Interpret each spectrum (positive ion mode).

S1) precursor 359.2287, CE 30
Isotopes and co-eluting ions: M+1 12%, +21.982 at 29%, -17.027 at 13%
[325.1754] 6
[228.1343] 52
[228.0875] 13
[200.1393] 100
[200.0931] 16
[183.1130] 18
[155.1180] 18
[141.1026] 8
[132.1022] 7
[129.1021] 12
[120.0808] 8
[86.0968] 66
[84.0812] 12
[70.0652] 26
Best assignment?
Tentatively Asn-Leu-Ile, CCC(C)C(NC(=O)C(CC(C)C)NC(=O)C(N)CC(N)=O)C(=O)O or a related isomer (C16H30N4O5, [M+H]+). Class: Polypeptides. Estimated probability 0.51. It comes off at 8.3 min.
Annotated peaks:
m/z 70.0652 C4H8N+
m/z 84.0812 C5H10N+
m/z 86.0968 C5H12N+
m/z 120.0808 C8H10N+
m/z 129.1021 C6H13N2O+
m/z 132.1022 C6H14NO2+
m/z 141.1026 C7H13N2O+
m/z 155.1180 C8H15N2O+
m/z 183.1130 C9H15N2O2+ (loss of C7H16N2O3)
m/z 200.1393 C9H18N3O2+ (loss of C7H13NO3)
m/z 228.0875 C10H14NO5+ (loss of C6H17N3)
m/z 228.1343 C10H18N3O3+ (loss of C6H13NO2)
Ranked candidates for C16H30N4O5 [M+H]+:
Asn-Ile-Ile, CCC(C)C(NC(=O)C(NC(=O)C(N)CC(N)=O)C(C)CC)C(=O)O (10%)
Asn-Ile-Leu, CCC(C)C(NC(=O)C(N)CC(N)=O)C(=O)NC(CC(C)C)C(=O)O (4%)
Asn-Leu-Ile, CCC(C)C(NC(=O)C(CC(C)C)NC(=O)C(N)CC(N)=O)C(=O)O (4%)
not listed (82%)

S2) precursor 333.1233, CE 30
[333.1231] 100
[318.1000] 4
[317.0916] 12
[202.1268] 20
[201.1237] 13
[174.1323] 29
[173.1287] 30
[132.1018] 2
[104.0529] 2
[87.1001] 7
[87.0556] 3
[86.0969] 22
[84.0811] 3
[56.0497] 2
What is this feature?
Composition C20H17N2O3+; not identified further. A better scan would help confirm this. The spectrum may be mixed. It comes off at 8.4 min.

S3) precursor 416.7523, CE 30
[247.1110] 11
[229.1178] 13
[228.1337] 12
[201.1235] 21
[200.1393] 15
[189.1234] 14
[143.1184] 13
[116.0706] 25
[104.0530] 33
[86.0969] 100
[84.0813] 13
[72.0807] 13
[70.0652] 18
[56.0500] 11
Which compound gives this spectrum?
Fragments with one fitting formula: 143.1184 C7H15N2O+, 116.0706 C5H10NO2+, 86.0969 C5H12N+, 84.0813 C5H10N+, 72.0807 C4H10N+, 70.0652 C4H8N+, 56.0500 C3H6N+. Formula: undetermined. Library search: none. The spectrum may be mixed. It comes off at 8.3 min.

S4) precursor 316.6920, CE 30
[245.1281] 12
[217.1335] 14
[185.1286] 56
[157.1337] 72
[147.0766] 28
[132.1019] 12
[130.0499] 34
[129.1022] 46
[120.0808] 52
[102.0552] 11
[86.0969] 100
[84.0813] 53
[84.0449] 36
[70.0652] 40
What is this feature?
Fragments with one fitting formula: 102.0552 C4H8NO2+, 86.0969 C5H12N+, 84.0813 C5H10N+, 84.0449 C4H6NO+, 70.0652 C4H8N+. Formula: undetermined. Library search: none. The spectrum may be mixed. It comes off at 8.3 min.

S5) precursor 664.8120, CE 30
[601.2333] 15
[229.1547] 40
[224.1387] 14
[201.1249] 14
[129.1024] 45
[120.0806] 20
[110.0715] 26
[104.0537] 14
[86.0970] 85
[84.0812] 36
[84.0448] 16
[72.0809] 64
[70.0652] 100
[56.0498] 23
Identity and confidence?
Fragments with one fitting formula: 129.1024 C6H13N2O+, 120.0806 C8H10N+, 110.0715 C5H8N3+, 86.0970 C5H12N+, 84.0812 C5H10N+, 84.0448 C4H6NO+, 72.0809 C4H10N+, 70.0652 C4H8N+, 56.0498 C3H6N+. Formula: undetermined. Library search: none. It comes off at 8.4 min.

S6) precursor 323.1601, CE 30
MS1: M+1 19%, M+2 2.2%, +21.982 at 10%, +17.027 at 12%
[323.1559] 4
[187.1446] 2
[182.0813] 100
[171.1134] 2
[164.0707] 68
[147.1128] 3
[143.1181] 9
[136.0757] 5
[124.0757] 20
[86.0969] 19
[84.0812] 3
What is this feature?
Best ion formula, uncertain: C16H23N2O5+. Estimated probability 0.51. It comes off at 8.3 min.
Annotated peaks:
m/z 86.0969 C5H12N+
m/z 124.0757 C7H10NO+ (loss of C9H13NO4)
m/z 136.0757 C8H10NO+ (loss of C8H13NO4)
m/z 143.1181 C7H15N2O+ (loss of C9H8O4)
m/z 164.0707 C9H10NO2+ (loss of C7H13NO3)
m/z 182.0813 C9H12NO3+ (loss of C7H11NO2)

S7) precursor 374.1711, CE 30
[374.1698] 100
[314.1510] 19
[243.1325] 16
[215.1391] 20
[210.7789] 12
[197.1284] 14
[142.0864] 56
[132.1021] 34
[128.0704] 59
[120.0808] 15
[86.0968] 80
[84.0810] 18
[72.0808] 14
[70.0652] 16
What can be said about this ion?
C19H24N3O5+; most likely C19H23N3O5 as [M+H]+. No structure assigned. Estimated probability 0.80. The spectrum may be mixed. It comes off at 8.4 min.
Annotated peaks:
m/z 70.0652 C4H8N+
m/z 72.0808 C4H10N+
m/z 84.0810 C5H10N+
m/z 86.0968 C5H12N+
m/z 120.0808 C8H10N+
m/z 128.0704 C6H10NO2+
m/z 132.1021 C6H14NO2+
m/z 142.0864 C7H12NO2+
m/z 197.1284 C10H17N2O2+ (loss of C9H7NO3)
m/z 215.1391 C10H19N2O3+ (loss of C9H5NO2)
m/z 314.1510 C17H20N3O3+ (loss of C2H4O2)
m/z 374.1698 C19H24N3O5+ precursor

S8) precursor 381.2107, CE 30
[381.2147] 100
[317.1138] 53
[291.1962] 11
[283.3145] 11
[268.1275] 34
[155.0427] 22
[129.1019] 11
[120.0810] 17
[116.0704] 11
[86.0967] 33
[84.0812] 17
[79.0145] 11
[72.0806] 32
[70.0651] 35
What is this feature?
Fragments with one fitting formula: 129.1019 C6H13N2O+, 120.0810 C8H10N+, 116.0704 C5H10NO2+, 86.0967 C5H12N+, 84.0812 C5H10N+, 72.0806 C4H10N+, 70.0651 C4H8N+. Formula: undetermined. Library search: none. The spectrum may be mixed. It comes off at 8.4 min.

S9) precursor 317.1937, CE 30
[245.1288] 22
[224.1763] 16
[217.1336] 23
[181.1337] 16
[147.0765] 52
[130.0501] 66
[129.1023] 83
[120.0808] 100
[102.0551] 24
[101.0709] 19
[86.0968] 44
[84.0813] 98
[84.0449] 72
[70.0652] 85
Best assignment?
Fragments with one fitting formula: 129.1023 C6H13N2O+, 120.0808 C8H10N+, 102.0551 C4H8NO2+, 101.0709 C4H9N2O+, 86.0968 C5H12N+, 84.0813 C5H10N+, 84.0449 C4H6NO+, 70.0652 C4H8N+. Formula: undetermined. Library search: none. The spectrum may be mixed. It comes off at 8.3 min.

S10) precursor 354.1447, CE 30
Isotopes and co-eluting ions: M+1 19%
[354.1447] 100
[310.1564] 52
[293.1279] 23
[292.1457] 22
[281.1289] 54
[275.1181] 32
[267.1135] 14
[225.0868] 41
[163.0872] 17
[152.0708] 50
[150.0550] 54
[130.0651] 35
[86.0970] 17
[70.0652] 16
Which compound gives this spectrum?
C19H20N3O4+; most likely C19H19N3O4 as [M+H]+. No structure assigned. Estimated probability 0.84. It comes off at 8.3 min.
Annotated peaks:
m/z 70.0652 C4H8N+
m/z 86.0970 C5H12N+
m/z 130.0651 C9H8N+
m/z 150.0550 C8H8NO2+
m/z 152.0708 C8H10NO2+
m/z 163.0872 C9H11N2O+ (loss of C10H9NO3)
m/z 225.0868 C10H13N2O4+ (loss of C9H7N)
m/z 267.1135 C16H15N2O2+ (loss of C3H5NO2)
m/z 275.1181 C18H15N2O+ (loss of CH5NO3)
m/z 281.1289 C17H17N2O2+ (loss of C2H3NO2)
m/z 292.1457 C18H18N3O+ (loss of CH2O3)
m/z 293.1279 C18H17N2O2+ (loss of CH3NO2)
m/z 354.1447 C19H20N3O4+ precursor
Ranked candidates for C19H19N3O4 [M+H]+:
Cc1ncc(CO)c(C2NC(C(=O)O)Cc3c2[nH]c2ccccc32)c1O (27%)
Cc1ncc(CO)c(C=NC(Cc2c[nH]c3ccccc23)C(=O)O)c1O (9%)
O=C(O)C1=CC(=CC=NC(Cc2c[nH]c3ccccc23)C(=O)O)CCN1 (3%)
not listed (61%)

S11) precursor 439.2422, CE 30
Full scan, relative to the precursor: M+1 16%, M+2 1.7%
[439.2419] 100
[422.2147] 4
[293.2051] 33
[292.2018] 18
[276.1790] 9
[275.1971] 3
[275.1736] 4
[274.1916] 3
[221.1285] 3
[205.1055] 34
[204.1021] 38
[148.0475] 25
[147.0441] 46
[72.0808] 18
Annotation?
Tentatively Dicoumaroyl Spermidine, O=C(C=Cc1ccc(O)cc1)NCCCCNCCCNC(=O)C=Cc1ccc(O)cc1 or a related isomer (C25H31N3O4, [M+H]+). What was isolated is the M+1 isotope of that ion. Estimated probability 0.60. It comes off at 8.4 min.

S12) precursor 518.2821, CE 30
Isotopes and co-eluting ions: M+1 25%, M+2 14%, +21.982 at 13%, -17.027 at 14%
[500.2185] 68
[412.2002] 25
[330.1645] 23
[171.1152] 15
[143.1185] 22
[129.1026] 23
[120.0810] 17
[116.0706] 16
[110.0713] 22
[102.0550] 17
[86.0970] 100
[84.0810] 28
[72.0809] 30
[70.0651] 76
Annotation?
C22H40N5O9+; most likely C22H39N5O9 as [M+H]+. No structure assigned. Class: Carboxylic acids and derivatives. A better scan would help confirm this. Estimated probability 0.92. It comes off at 8.3 min.
Annotated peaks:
m/z 70.0651 C4H8N+
m/z 72.0809 C4H10N+
m/z 84.0810 C5H10N+
m/z 86.0970 C5H12N+
m/z 102.0550 C4H8NO2+
m/z 110.0713 C5H8N3+
m/z 116.0706 C5H10NO2+
m/z 120.0810 C8H10N+
m/z 129.1026 C6H13N2O+
m/z 143.1185 C7H15N2O+

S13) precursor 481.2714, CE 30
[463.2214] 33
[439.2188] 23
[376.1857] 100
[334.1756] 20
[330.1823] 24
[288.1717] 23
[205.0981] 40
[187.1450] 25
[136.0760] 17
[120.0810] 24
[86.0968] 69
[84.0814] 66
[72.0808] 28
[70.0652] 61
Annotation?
Fragments with one fitting formula: 136.0760 C8H10NO+, 120.0810 C8H10N+, 86.0968 C5H12N+, 84.0814 C5H10N+, 72.0808 C4H10N+, 70.0652 C4H8N+. Formula: undetermined. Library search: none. The spectrum may be mixed. It comes off at 8.2 min.

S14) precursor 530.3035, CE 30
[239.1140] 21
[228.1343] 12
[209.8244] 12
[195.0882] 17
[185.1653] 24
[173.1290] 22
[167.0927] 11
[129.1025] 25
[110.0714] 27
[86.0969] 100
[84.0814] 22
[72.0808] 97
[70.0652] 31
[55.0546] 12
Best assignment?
Fragments with one fitting formula: 173.1290 C8H17N2O2+, 167.0927 C7H11N4O+, 129.1025 C6H13N2O+, 110.0714 C5H8N3+, 86.0969 C5H12N+, 72.0808 C4H10N+, 70.0652 C4H8N+, 55.0546 C4H7+. Formula candidates: C20H44N5O11+, score 0.13. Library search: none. The spectrum may be mixed. It comes off at 8.3 min.

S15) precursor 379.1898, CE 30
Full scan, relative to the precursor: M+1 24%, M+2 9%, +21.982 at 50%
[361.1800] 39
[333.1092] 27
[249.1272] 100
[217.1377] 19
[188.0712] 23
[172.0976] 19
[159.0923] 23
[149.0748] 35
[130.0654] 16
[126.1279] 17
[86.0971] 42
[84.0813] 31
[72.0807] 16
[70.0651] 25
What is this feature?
Neutral losses: H2O to 361.1800, C6H10O5 to 217.1377. Formula candidates: C16H31N2O6S+, score 0.79; C19H28ClN4O2+, score 0.09. Top candidate: [M+H]+ of C16H30N2O6S. Under C16H31N2O6S+: assigned ions: 361.1800 C16H29N2O5S+, 249.1272 C10H21N2O3S+, 217.1377 C10H21N2OS+, 188.0712 C11H10NO2+, 172.0976 C8H14NO3+, 159.0923 C10H11N2+, 149.0748 C5H13N2OS+, 130.0654 C9H8N+, 126.1279 C8H16N+, 86.0971 C5H12N+, 84.0813 C5H10N+, 72.0807 C4H10N+, 70.0651 C4H8N+. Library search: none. It comes off at 8.2 min.

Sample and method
Instrument: Thermo Q Exactive Orbitrap
Run type: pooled QC
This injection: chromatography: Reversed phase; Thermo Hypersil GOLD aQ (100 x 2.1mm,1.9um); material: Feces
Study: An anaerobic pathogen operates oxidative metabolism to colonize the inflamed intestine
